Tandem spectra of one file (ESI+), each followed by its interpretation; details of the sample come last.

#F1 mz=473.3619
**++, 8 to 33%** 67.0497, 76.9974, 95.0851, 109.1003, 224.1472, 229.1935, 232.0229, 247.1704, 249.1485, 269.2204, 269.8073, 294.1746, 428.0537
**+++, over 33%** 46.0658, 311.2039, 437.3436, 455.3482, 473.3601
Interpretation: Ion C30H49O4+, likely [M+H]+ of C30H48O4; structure open.

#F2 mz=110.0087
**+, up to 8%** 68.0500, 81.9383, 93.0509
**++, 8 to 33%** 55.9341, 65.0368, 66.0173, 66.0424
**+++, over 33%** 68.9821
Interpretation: Likely inorganic or metal-containing ion. (p = 0.80).

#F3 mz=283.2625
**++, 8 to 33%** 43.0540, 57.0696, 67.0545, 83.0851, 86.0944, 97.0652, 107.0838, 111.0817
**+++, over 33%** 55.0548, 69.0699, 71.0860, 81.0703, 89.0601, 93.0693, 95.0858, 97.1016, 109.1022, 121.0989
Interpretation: Small ions: 97.1016 C7H13+, 97.0652 C6H9O+, 95.0858 C7H11+, 89.0601 C4H9O2+, 83.0851 C6H11+, 81.0703 C6H9+, 71.0860 C5H11+, 69.0699 C5H9+, 67.0545 C5H7+, 57.0696 C4H9+, 55.0548 C4H7+, 43.0540 C3H7+.

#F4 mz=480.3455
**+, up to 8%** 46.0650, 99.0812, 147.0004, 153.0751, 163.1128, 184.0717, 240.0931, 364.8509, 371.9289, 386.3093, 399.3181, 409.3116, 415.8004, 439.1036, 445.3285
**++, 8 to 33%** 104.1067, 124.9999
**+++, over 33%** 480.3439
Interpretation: Ion C24H51NO6P+, likely [M+H]+ of C24H50NO6P; structure open.

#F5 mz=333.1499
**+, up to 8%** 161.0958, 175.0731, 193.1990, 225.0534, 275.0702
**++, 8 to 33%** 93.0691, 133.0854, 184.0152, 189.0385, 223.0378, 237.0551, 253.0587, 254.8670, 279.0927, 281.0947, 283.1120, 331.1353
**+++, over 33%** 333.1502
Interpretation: Small ions: 93.0691 C7H9+.

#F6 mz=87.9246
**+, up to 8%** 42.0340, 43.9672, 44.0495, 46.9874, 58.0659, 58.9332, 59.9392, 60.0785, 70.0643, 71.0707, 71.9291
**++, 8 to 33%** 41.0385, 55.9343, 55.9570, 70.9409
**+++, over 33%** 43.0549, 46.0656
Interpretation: No confident match or formula.

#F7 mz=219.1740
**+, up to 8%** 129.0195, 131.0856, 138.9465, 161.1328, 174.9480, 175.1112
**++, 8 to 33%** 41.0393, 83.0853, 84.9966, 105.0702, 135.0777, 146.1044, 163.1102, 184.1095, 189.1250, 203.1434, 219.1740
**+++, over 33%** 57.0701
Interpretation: Tentative composition C15H23O+. This spectrum alone may not be enough to confirm it. (p = 0.84).
Annotated peaks: 41.0393 C3H5+ (loss of C12H18O) | 57.0701 C4H9+ (loss of C11H14O) | 83.0853 C6H11+ (loss of C9H12O) | 105.0702 C8H9+ (loss of C7H14O) | 131.0856 C10H11+ (loss of C5H12O) | 161.1328 C12H17+ (loss of C3H6O) | 175.1112 C12H15O+ (loss of C3H8) | 203.1434 C14H19O+ (loss of CH4) | 219.1740 precursor
Candidates for C15H22O [M+H]+, with the chance of each: C=C1C=C(C(C)(C)C)C(=O)C(C(C)(C)C)=C1 (13%) | 3,5-Di-tert-butylbenzaldehyde, CC(C)(C)c1cc(C=O)cc(C(C)(C)C)c1 (4%) | other (83%)

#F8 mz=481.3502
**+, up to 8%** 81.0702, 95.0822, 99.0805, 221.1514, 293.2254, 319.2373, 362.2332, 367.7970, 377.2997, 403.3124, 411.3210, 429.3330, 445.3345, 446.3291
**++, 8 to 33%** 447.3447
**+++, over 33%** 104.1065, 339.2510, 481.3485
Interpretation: Small ions: 104.1065 C5H14NO+, 99.0805 C6H11O+, 81.0702 C6H9+.

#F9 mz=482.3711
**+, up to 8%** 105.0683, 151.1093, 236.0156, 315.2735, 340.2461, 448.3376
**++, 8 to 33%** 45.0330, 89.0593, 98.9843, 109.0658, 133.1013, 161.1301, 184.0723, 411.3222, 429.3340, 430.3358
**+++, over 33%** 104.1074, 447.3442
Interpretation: Small ions: 133.1013 C10H13+, 104.1074 C5H14NO+, 89.0593 C4H9O2+, 45.0330 C2H5O+.

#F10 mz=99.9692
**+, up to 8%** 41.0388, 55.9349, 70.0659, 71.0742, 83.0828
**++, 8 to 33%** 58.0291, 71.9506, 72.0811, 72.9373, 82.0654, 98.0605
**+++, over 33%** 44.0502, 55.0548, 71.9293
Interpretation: Unassigned.

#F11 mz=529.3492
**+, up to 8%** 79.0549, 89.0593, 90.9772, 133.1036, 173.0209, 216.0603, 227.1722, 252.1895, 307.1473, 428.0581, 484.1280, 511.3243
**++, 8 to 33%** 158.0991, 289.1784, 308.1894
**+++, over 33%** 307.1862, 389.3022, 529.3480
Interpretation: Tentative composition C30H50NaO6+. (p = 0.61).
Annotated peaks: 79.0549 C6H7+ | 173.0209 C8H6NaO3+ | 307.1862 C16H28NaO4+ | 529.3480 precursor

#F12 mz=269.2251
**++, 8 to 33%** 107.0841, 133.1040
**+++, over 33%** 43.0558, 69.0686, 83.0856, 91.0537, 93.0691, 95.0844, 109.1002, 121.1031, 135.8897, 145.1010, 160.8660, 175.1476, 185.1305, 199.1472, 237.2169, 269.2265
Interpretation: Tentative composition C20H29+.

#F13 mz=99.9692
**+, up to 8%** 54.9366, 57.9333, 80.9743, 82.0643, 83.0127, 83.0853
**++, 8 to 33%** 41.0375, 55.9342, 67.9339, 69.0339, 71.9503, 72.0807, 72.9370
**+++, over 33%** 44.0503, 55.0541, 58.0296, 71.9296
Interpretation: No confident match or formula.

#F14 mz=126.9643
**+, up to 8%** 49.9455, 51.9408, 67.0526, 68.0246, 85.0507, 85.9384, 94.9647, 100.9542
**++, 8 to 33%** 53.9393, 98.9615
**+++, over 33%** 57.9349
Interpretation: Likely inorganic or metal-containing ion. (p = 0.80).

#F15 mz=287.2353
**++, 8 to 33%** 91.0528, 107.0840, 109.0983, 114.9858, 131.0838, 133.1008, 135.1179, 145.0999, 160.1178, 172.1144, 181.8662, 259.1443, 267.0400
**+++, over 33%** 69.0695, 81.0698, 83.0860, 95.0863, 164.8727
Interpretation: Small ions: 133.1008 C10H13+, 95.0863 C7H11+, 83.0860 C6H11+, 81.0698 C6H9+, 69.0695 C5H9+.

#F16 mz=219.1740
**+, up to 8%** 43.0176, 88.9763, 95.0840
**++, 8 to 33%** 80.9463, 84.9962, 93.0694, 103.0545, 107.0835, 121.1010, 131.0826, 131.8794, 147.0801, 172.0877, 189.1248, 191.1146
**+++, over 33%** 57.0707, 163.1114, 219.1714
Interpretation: Neutral losses: C4H8 to 163.1114. Candidate ion formulas, none certain: C15H23O+ 0.51. Under C15H23O+: main product ions: 163.1114 C11H15O+, 147.0801 C10H11O+, 121.1010 C9H13+, 103.0545 C8H7+, 93.0694 C7H9+, 57.0707 C4H9+, 43.0176 C2H3O+.

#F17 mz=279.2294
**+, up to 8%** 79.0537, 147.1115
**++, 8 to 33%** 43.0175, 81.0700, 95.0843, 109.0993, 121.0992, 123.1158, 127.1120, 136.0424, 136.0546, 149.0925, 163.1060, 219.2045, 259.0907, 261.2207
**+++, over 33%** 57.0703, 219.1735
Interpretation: Tentative composition C16H32NaO2+.

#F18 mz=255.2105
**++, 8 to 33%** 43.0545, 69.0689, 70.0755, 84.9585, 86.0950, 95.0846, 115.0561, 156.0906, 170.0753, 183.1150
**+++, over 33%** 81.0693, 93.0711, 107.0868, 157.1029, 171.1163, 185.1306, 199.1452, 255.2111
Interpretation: Small ions: 171.1163 C13H15+, 95.0846 C7H11+, 81.0693 C6H9+, 69.0689 C5H9+, 43.0545 C3H7+.

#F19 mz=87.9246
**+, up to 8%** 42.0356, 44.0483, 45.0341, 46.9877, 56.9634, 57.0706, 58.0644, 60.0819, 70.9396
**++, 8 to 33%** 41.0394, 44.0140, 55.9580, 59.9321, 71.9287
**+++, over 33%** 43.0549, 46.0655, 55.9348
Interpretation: Unassigned.

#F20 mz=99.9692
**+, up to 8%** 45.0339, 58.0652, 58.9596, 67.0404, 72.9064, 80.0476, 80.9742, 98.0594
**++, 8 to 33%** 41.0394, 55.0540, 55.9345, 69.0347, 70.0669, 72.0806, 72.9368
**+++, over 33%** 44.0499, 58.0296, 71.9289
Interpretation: Not annotated.

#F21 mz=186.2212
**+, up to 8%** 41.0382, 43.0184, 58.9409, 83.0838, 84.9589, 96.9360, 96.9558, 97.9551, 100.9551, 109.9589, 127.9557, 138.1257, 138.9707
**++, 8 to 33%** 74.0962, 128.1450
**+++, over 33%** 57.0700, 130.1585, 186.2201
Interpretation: Tentative composition C12H28N+. This spectrum alone may not be enough to confirm it. (p = 0.84).
Annotated peaks: 41.0382 C3H5+ (loss of C9H23N) | 57.0700 C4H9+ (loss of C8H19N) | 74.0962 C4H12N+ (loss of C8H16) | 130.1585 C8H20N+ (loss of C4H8) | 186.2201 precursor

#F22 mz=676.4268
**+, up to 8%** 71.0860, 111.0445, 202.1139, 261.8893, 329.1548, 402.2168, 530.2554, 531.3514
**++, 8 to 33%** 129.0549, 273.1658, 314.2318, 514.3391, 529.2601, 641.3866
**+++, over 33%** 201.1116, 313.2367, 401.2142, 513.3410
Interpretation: Neutral losses: H2O + NH3 to 641.3866. Small ions: 129.0549 C6H9O3+, 111.0445 C6H7O2+, 71.0860 C5H11+.

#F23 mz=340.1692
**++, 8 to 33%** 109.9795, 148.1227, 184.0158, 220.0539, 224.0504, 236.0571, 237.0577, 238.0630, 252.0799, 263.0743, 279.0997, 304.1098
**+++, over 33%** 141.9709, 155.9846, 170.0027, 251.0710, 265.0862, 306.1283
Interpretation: Candidate ion formulas, none certain: C16H26N3O3S+ 0.10.

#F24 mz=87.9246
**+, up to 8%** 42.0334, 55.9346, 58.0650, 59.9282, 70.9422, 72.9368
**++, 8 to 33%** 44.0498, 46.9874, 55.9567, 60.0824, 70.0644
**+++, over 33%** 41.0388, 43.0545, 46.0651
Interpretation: Not annotated.

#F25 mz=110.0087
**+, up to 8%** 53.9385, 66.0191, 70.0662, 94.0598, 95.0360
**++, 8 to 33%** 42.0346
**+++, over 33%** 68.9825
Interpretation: Likely inorganic or metal-containing ion. (p = 0.80).

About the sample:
Species: Homo sapiens
Mass spectrometer: 6545 Q-TOF LC/MS
Data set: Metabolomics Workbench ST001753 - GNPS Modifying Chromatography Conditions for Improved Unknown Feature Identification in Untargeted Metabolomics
Tags: GNPS
MassIVE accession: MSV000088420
